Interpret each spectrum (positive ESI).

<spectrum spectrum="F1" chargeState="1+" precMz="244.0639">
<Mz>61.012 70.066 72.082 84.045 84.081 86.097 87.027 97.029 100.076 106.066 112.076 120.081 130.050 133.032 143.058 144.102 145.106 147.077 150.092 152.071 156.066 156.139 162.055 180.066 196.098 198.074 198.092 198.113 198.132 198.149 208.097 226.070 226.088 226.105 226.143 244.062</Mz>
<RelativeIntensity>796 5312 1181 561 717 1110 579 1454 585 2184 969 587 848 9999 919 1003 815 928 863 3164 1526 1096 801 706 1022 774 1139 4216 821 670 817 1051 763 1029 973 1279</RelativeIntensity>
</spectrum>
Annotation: Low-mass fragments fit 156.066 C7H10NO3+, 152.071 C8H10NO2+, 150.092 C9H12NO+, 130.050 C5H8NO3+, 120.081 C8H10N+, 112.076 C6H10NO+, 106.066 C7H8N+, 100.076 C5H10NO+, 97.029 C5H5O2+, 86.097 C5H12N+, 84.081 C5H10N+, 84.045 C4H6NO+, 72.082 C4H10N+, 70.066 C4H8N+. Often a marker: 70.066 (proline immonium); isomers are possible. It comes off at 6.4 min.

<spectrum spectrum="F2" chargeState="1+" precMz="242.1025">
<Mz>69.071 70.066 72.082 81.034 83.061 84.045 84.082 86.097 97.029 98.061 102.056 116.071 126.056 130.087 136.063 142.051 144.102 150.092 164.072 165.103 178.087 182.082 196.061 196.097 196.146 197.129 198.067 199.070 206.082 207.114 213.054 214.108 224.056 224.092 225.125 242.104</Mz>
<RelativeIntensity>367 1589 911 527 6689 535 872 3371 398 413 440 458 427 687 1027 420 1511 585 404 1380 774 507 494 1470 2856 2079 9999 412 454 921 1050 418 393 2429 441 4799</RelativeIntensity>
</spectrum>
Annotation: Tentative composition C11H16NO5+. It comes off at 6.4 min.

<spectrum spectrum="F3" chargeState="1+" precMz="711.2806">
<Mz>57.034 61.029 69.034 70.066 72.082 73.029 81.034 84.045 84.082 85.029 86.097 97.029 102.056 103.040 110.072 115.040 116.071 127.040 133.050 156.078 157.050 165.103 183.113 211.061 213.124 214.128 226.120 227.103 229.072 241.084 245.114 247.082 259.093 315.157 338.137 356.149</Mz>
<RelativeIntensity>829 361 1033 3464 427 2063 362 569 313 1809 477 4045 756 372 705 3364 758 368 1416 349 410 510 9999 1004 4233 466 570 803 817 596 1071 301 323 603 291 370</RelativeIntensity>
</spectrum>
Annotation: Low-mass fragments fit 165.103 C9H13N2O+, 116.071 C5H10NO2+, 115.040 C5H7O3+, 110.072 C5H8N3+, 102.056 C4H8NO2+, 97.029 C5H5O2+, 85.029 C4H5O2+, 84.045 C4H6NO+, 73.029 C3H5O2+, 70.066 C4H8N+, 69.034 C4H5O+. Often a marker: 70.066 (proline immonium); isomers are possible. It comes off at 6.4 min.

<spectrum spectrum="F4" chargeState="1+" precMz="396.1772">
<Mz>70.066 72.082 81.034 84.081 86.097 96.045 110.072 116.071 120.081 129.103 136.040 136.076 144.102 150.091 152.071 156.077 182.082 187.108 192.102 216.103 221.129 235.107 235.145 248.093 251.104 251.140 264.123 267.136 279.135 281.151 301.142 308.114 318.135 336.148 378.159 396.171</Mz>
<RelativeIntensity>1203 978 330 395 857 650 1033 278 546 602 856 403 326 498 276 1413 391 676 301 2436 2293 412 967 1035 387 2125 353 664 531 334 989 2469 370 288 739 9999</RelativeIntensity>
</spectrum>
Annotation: Precursor loses C5H7NO3 to 267.136. Low-mass fragments fit 156.077 C6H10N3O2+, 152.071 C8H10NO2+, 144.102 C7H14NO2+, 136.076 C8H10NO+, 129.103 C6H13N2O+, 120.081 C8H10N+, 116.071 C5H10NO2+, 110.072 C5H8N3+, 96.045 C5H6NO+, 86.097 C5H12N+, 84.081 C5H10N+, 81.034 C5H5O+, 72.082 C4H10N+, 70.066 C4H8N+. Often a marker: 136.076 (tyrosine immonium), 120.081 (phenylalanine immonium), 110.072 (histidine immonium); isomers are possible. Ranked ion formulas (unconfirmed): C18H26N3O7+ (96% of fragment height). It comes off at 6.5 min.

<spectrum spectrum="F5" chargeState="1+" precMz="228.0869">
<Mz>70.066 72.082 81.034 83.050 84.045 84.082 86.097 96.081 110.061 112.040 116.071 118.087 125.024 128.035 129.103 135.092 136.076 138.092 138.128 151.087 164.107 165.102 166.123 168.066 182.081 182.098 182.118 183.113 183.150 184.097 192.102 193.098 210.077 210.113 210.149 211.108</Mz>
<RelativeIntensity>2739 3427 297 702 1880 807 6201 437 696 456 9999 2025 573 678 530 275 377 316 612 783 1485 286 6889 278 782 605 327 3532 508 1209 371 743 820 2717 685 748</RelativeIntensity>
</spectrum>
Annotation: C10H14NO5+; most likely C10H13NO5 as [M+H]+. No structure assigned. It comes off at 6.5 min.

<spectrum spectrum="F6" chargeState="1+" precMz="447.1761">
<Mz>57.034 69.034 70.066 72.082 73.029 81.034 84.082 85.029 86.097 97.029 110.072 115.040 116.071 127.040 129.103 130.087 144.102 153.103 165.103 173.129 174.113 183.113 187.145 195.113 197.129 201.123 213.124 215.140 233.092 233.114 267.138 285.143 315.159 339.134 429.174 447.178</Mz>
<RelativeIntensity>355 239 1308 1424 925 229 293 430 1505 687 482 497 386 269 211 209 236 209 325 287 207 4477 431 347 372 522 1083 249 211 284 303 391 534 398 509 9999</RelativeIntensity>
<label>"C3H5O+" "C4H5O+" "C4H8N+" "C4H10N+" "C3H5O2+" "C5H5O+" "C5H10N+" "C4H5O2+" "C5H12N+" "C5H5O2+" "" "C5H7O3+" "C5H10NO2+" "C6H7O3+" "C6H13N2O+" "C6H12NO2+" "C7H14NO2+" "C8H13N2O+" "C9H13N2O+" "C8H17N2O2+" "C8H16NO3+" "C9H15N2O2+" "C9H19N2O2+" "C10H15N2O2+" "C10H17N2O2+" "C9H17N2O3+" "C10H17N2O3+" "C10H19N2O3+" "" "C9H17N2O5+" "" "" "" "" "" "C22H27N2O8+ (precursor)"</label>
</spectrum>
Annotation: C22H27N2O8+; most likely C22H26N2O8 as [M+H]+. No structure assigned. This scan alone may not settle the call. (p = 0.73). It comes off at 6.5 min.

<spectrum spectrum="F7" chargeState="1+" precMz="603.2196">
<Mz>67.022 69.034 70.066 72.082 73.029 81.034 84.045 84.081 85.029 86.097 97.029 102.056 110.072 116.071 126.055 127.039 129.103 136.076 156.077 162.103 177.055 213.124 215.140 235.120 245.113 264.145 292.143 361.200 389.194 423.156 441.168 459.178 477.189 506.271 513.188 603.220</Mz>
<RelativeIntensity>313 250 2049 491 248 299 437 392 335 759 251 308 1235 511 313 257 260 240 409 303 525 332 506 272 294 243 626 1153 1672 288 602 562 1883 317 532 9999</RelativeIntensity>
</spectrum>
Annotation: Precursor loses C6H10O5 to 441.168. Low-mass fragments fit 162.103 C9H12N3+, 156.077 C6H10N3O2+, 129.103 C6H13N2O+, 127.039 C6H7O3+, 126.055 C6H8NO2+, 116.071 C5H10NO2+, 110.072 C5H8N3+, 102.056 C4H8NO2+, 97.029 C5H5O2+, 86.097 C5H12N+, 85.029 C4H5O2+, 84.081 C5H10N+, 84.045 C4H6NO+, 81.034 C5H5O+, 73.029 C3H5O2+, 72.082 C4H10N+, 70.066 C4H8N+, 69.034 C4H5O+. Often a marker: 110.072 (histidine immonium), 86.097 (leucine or isoleucine immonium), 84.081 (lysine or pipecolate immonium); isomers are possible. Ranked ion formulas (unconfirmed): C30H31N6O8+ (97% of fragment height). It comes off at 6.5 min.

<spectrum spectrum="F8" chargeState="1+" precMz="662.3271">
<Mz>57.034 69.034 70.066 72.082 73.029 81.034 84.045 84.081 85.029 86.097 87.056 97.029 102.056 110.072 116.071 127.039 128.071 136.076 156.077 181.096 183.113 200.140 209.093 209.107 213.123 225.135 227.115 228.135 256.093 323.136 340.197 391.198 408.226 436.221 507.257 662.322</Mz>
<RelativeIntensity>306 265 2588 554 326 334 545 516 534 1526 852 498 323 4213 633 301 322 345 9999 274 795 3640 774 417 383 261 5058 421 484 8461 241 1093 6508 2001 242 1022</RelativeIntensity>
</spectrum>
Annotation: Low-mass fragments fit 156.077 C6H10N3O2+, 116.071 C5H10NO2+, 110.072 C5H8N3+, 87.056 C3H7N2O+, 86.097 C5H12N+, 85.029 C4H5O2+, 84.081 C5H10N+, 84.045 C4H6NO+, 72.082 C4H10N+, 70.066 C4H8N+. Often a marker: 110.072 (histidine immonium), 86.097 (leucine or isoleucine immonium), 70.066 (proline immonium); isomers are possible. It comes off at 6.5 min.

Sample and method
Source given for the study: cereal vinegar sediment (food)
MS platform: Q Exactive HF-X
Run details: extract: 80% methanol; material: cereal vinegar sediment; method: positive mode, HSS T3, Q Exactive HF-X
Dataset: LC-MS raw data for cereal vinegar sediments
